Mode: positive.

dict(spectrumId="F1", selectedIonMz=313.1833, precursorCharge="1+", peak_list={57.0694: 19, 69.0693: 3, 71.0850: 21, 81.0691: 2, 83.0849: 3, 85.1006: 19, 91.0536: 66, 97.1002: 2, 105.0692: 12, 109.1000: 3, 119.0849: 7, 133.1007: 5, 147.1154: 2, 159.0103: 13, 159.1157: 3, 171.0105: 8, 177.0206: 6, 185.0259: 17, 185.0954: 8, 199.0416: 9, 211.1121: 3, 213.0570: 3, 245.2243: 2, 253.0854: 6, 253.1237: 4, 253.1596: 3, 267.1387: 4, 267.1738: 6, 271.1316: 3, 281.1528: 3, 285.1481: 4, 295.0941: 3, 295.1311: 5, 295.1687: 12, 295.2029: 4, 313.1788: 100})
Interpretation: Small ions: 133.1007 C10H13+, 119.0849 C9H11+, 105.0692 C8H9+, 91.0536 C7H7+, 85.1006 C6H13+, 71.0850 C5H11+, 57.0694 C4H9+. Often a marker: 91.0536 (benzyl or tropylium); isomers are possible. Tentative formulas, best first: C17H29O3S+ (score 0.28, explains 66%). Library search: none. Observed at 0.5 min.

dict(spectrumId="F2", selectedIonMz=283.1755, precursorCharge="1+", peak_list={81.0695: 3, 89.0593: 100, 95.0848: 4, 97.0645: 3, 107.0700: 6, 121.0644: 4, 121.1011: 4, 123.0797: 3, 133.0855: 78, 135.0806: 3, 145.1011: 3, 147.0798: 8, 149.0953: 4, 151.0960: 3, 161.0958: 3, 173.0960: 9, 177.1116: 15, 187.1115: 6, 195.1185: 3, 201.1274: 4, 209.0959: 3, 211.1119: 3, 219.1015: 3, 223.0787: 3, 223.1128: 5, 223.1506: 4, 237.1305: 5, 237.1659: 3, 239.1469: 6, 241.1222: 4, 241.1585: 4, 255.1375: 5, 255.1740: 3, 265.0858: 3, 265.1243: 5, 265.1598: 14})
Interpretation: Tentative formulas, best first: C12H27O7+ (score 0.60, explains 54%). If right, neutral C12H26O7, [M+H]+. If C12H27O7+: fragments: 177.1116 C8H17O4+, 147.0798 C10H11O+, 133.0855 C6H13O3+, 107.0700 C4H11O3+, 89.0593 C4H9O2+. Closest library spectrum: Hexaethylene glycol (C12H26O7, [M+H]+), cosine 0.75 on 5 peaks; too weak to name it. Observed at 0.5 min.

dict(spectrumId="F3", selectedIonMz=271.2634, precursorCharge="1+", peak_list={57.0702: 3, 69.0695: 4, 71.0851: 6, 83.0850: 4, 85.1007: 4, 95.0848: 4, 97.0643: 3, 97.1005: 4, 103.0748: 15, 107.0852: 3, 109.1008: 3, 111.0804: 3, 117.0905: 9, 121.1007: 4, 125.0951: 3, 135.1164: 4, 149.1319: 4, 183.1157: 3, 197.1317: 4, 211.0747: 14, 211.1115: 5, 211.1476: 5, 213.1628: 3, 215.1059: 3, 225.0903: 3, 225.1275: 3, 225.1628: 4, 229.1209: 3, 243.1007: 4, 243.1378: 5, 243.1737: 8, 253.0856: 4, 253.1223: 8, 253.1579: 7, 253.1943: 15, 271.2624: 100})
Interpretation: Ion formula C17H35O2+; adduct and structure open. This scan alone may not settle the call. Observed at 0.4 min.

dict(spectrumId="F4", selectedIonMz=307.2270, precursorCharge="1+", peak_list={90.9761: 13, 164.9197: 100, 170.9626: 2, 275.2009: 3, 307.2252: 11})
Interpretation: Ion formula C19H31O3+; adduct and structure open. This scan alone may not settle the call. Observed at 0.6 min.

dict(spectrumId="F5", selectedIonMz=299.2947, precursorCharge="1+", peak_list={57.0695: (11, "C4H9+"), 69.0695: (6, "C5H9+"), 71.0851: (15, "C5H11+"), 81.0695: (4, "C6H9+"), 83.0851: (6, "C6H11+"), 85.1007: (17, "C6H13+"), 91.0538: 27, 95.0850: (5, "C7H11+"), 97.0644: (3, "C6H9O+"), 97.1007: (6, "C7H13+"), 103.0749: (13, "C5H11O2+"), 105.0695: 6, 109.1007: (3, "C8H13+"), 111.0799: (3, "C7H11O+"), 111.1163: (3, "C8H15+"), 115.0746: (3, "C6H11O2+"), 117.0906: (7, "C6H13O2+"), 119.0850: 3, 121.1005: (5, "C9H13+"), 125.0956: (4, "C8H13O+"), 133.0643: 3, 135.1163: (4, "C10H15+"), 139.1113: (3, "C9H15O+"), 149.1318: (5, "C11H17+"), 159.0106: 9, 163.1480: (3, "C12H19+"), 177.0212: 4, 185.0258: 5, 211.1472: 3, 239.1081: 3, 239.1427: 3, 253.1581: 3, 253.1945: 5, 281.1150: 3, 281.1539: 10, 299.2938: (100, "C19H39O2+ (precursor)")})
Interpretation: Likely formula C19H38O2 ([M+H]+, ion C19H39O2+). Observed at 0.3 min.
Structure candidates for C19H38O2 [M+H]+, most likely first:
20% Methyl stearate, CCCCCCCCCCCCCCCCCC(=O)OC
80% other

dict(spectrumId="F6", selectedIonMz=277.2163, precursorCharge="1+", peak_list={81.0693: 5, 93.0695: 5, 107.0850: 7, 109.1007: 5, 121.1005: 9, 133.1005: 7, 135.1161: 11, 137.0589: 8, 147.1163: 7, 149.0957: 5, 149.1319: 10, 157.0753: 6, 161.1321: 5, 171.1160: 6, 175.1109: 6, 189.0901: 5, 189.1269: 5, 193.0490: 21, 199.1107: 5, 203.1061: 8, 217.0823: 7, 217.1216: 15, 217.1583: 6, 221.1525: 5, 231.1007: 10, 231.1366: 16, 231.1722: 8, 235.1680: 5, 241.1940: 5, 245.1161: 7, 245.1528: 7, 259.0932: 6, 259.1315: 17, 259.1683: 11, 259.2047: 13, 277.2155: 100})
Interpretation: Ion formula C18H29O2+; adduct and structure open. Observed at 0.4 min.

dict(spectrumId="F7", selectedIonMz=299.2946, precursorCharge="1+", peak_list={57.0695: (11, "C4H9+"), 69.0694: (5, "C5H9+"), 71.0851: (15, "C5H11+"), 81.0694: (4, "C6H9+"), 83.0850: (7, "C6H11+"), 85.1006: (18, "C6H13+"), 91.0537: 29, 95.0849: (4, "C7H11+"), 97.1006: (6, "C7H13+"), 103.0748: (12, "C5H11O2+"), 105.0693: 6, 107.0847: (3, "C8H11+"), 109.1006: (3, "C8H13+"), 111.0796: (3, "C7H11O+"), 111.1162: (3, "C8H15+"), 117.0905: (8, "C6H13O2+"), 119.0848: 4, 121.1006: (5, "C9H13+"), 125.0953: (4, "C8H13O+"), 131.1060: (3, "C7H15O2+"), 135.1161: (3, "C10H15+"), 139.1110: (3, "C9H15O+"), 149.1321: (3, "C11H17+"), 159.0103: 9, 163.1475: (3, "C12H19+"), 171.0102: 3, 177.0213: 4, 185.0259: 6, 239.1436: 3, 253.1587: 3, 253.1942: 5, 281.1151: 3, 281.1528: 11, 281.1879: 3, 281.2254: 3, 299.2934: (100, "C19H39O2+ (precursor)")})
Interpretation: Likely formula C19H38O2 ([M+H]+, ion C19H39O2+). Observed at 0.4 min.
Structure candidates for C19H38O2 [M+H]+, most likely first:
20% Methyl stearate, CCCCCCCCCCCCCCCCCC(=O)OC
80% other

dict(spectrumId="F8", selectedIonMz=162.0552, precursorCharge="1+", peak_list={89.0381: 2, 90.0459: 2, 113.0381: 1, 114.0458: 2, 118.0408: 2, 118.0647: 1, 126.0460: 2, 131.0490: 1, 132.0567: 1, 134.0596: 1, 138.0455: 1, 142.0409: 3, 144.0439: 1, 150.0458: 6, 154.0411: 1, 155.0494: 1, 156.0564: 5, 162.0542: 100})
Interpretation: Ion formula C9H8NO2+; adduct and structure open. Observed at 0.6 min.

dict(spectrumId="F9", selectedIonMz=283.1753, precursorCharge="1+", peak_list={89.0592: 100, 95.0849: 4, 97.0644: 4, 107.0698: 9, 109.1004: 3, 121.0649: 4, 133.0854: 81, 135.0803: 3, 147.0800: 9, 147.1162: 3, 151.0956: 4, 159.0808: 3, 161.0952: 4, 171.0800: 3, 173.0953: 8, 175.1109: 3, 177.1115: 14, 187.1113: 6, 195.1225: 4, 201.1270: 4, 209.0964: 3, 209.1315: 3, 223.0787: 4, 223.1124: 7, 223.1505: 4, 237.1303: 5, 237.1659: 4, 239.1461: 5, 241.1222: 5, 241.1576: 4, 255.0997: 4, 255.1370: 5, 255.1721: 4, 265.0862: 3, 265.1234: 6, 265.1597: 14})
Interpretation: Tentative formulas, best first: C12H27O7+ (score 0.81, explains 54%). If right, neutral C12H26O7, [M+H]+. If C12H27O7+: peaks explained: 177.1115 C8H17O4+, 151.0956 C6H15O4+, 147.0800 C10H11O+, 133.0854 C6H13O3+, 107.0698 C4H11O3+, 97.0644 C6H9O+, 89.0592 C4H9O2+. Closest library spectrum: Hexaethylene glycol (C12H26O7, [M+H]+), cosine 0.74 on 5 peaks; too weak to name it. Observed at 0.3 min.

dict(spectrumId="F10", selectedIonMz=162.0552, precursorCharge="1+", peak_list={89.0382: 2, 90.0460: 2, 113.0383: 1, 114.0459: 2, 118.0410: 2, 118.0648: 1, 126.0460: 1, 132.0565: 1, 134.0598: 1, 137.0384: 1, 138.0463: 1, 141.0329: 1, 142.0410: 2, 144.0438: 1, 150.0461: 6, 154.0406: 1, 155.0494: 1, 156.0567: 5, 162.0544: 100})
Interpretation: Ion formula C9H8NO2+; adduct and structure open. Observed at 0.5 min.

dict(spectrumId="F11", selectedIonMz=371.2947, precursorCharge="1+", peak_list={89.0592: 39, 95.0849: (5, "C7H11+"), 107.0698: 3, 109.1006: (7, "C8H13+"), 115.0747: (6, "C6H11O2+"), 121.1005: (5, "C9H13+"), 133.0854: 36, 135.1163: (9, "C10H15+"), 147.1162: (6, "C11H15+"), 149.1319: (9, "C11H17+"), 161.1319: (9, "C12H17+"), 163.1474: (6, "C12H19+"), 175.1477: (7, "C13H19+"), 177.1116: 5, 187.1477: (3, "C14H19+"), 189.1632: (6, "C14H21+"), 201.1630: (6, "C15H21+"), 203.1427: (3, "C14H19O+"), 203.1787: (5, "C15H23+"), 209.1527: (5, "C13H21O2+"), 211.1477: (4, "C16H19+"), 215.1787: (12, "C16H23+"), 221.1530: (3, "C14H21O2+"), 229.1581: (5, "C16H21O+"), 229.1940: (6, "C17H25+"), 235.1684: (9, "C15H23O2+"), 243.1737: (3, "C17H23O+"), 243.2098: (7, "C18H27+"), 249.1838: (6, "C16H25O2+"), 261.1841: (13, "C17H25O2+"), 263.1998: (4, "C17H27O2+"), 275.1996: (9, "C18H27O2+"), 289.2151: (6, "C19H29O2+"), 321.2565: (7, "C24H33+"), 339.2668: (10, "C24H35O+"), 371.2932: (100, "C25H39O2+ (precursor)")})
Interpretation: [M+H-2H2O]+ of C25H42O4; probably Methyl Deoxycholate, COC(=O)CCC(C)C1CCC2C3CCC4CC(O)CCC4(C)C3CC(O)C12C or a near isomer. Class: Steroids and steroid derivatives. Observed at 0.4 min.
Structure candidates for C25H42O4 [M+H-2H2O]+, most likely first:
12% Methyl Deoxycholate, COC(=O)CCC(C)C1CCC2C3CCC4CC(O)CCC4(C)C3CC(O)C12C
4% COC(=O)CCC(C)C1CCC2C3C(O)CC4CC(O)CCC4(C)C3CCC12C
84% other

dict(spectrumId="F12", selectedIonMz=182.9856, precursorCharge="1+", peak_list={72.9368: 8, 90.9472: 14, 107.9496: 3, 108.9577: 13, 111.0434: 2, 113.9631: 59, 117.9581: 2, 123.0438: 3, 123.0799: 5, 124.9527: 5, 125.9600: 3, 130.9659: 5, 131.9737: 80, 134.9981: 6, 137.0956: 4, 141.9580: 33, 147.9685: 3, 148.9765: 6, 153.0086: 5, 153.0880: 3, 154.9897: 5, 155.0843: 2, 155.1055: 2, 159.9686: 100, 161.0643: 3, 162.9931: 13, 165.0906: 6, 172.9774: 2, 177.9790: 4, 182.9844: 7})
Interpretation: Reads as inorganic or metal-containing ion. Observed at 0.7 min.

dict(spectrumId="F13", selectedIonMz=327.2010, precursorCharge="1+", peak_list={57.0695: (6, "C4H9+"), 71.0851: (9, "C5H11+"), 85.1008: (5, "C6H13+"), 87.0435: 3, 89.0592: (100, "C4H9O2+"), 91.0537: (24, "C7H7+"), 95.0850: 3, 98.9835: 5, 105.0691: (4, "C8H9+"), 107.0698: (8, "C4H11O3+"), 119.0850: 2, 133.0855: (93, "C6H13O3+"), 151.0957: 3, 159.0107: 3, 171.0107: 4, 173.0262: 3, 177.1116: (19, "C8H17O4+"), 185.0264: 8, 199.0425: 4, 213.0582: 2, 239.1472: 3, 253.0855: 14, 267.1010: 7, 267.1392: 2, 283.1737: 3, 295.0959: 20, 295.1707: 3, 309.1486: 3, 309.1854: 4, 327.1971: (42, "C14H31O8+ (precursor)")})
Interpretation: [M+H]+ of C14H30O8; probably heptaethylene glycol, OCCOCCOCCOCCOCCOCCOCCO or a near isomer. Observed at 0.5 min.
Structure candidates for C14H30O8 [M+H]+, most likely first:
44% heptaethylene glycol, OCCOCCOCCOCCOCCOCCOCCO
56% other

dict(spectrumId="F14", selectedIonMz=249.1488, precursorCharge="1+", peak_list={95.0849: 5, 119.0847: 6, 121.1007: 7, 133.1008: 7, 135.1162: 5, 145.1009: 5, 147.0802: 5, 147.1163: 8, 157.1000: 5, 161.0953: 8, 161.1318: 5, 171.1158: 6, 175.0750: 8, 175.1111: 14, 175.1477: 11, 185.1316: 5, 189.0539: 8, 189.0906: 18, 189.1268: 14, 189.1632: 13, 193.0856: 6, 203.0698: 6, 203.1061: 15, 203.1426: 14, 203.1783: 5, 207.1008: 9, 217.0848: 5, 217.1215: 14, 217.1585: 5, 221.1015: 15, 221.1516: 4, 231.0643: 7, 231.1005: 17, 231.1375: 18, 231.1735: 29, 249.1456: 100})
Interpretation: Precursor loses H2O to 231.1375, CH4O to 217.1215, C2H6O to 203.1061, C2H4O2 to 189.1268. Small ions: 171.1158 C13H15+, 161.1318 C12H17+, 147.1163 C11H15+, 145.1009 C11H13+, 135.1162 C10H15+, 133.1008 C10H13+, 121.1007 C9H13+, 119.0847 C9H11+, 95.0849 C7H11+. No formula scored well. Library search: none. Observed at 0.4 min.

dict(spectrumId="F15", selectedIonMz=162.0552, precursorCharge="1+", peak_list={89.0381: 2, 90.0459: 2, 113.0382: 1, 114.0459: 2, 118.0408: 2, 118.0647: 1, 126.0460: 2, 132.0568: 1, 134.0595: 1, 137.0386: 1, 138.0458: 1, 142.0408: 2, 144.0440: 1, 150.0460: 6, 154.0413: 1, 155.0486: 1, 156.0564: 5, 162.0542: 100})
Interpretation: Ion formula C9H8NO2+; adduct and structure open. Observed at 0.3 min.

dict(spectrumId="F16", selectedIonMz=299.2945, precursorCharge="1+", peak_list={57.0702: (10, "C4H9+"), 69.0694: (4, "C5H9+"), 71.0851: (15, "C5H11+"), 81.0694: (3, "C6H9+"), 83.0850: (6, "C6H11+"), 85.1006: (16, "C6H13+"), 91.0537: 26, 95.0850: (4, "C7H11+"), 97.0644: (3, "C6H9O+"), 97.1006: (6, "C7H13+"), 103.0748: (12, "C5H11O2+"), 105.0693: 6, 109.1004: (4, "C8H13+"), 111.0799: (3, "C7H11O+"), 111.1162: (3, "C8H15+"), 117.0904: (8, "C6H13O2+"), 119.0853: 3, 121.1008: (4, "C9H13+"), 125.0955: (3, "C8H13O+"), 131.1059: (3, "C7H15O2+"), 135.1161: (4, "C10H15+"), 139.1113: (4, "C9H15O+"), 149.1317: (5, "C11H17+"), 159.0103: 8, 177.0207: 4, 185.0257: 5, 211.1471: 3, 239.1067: 3, 239.1434: 3, 253.1589: 3, 253.1942: 5, 271.1330: 3, 271.1704: 3, 281.1176: 4, 281.1555: 9, 299.2935: (100, "C19H39O2+ (precursor)")})
Interpretation: Likely formula C19H38O2 ([M+H]+, ion C19H39O2+). Observed at 0.5 min.
Structure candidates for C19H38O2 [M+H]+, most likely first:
20% Methyl stearate, CCCCCCCCCCCCCCCCCC(=O)OC
80% other

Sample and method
Source given for the study: environmental samples
Acquired on: LTQ Orbitrap Elite
Material: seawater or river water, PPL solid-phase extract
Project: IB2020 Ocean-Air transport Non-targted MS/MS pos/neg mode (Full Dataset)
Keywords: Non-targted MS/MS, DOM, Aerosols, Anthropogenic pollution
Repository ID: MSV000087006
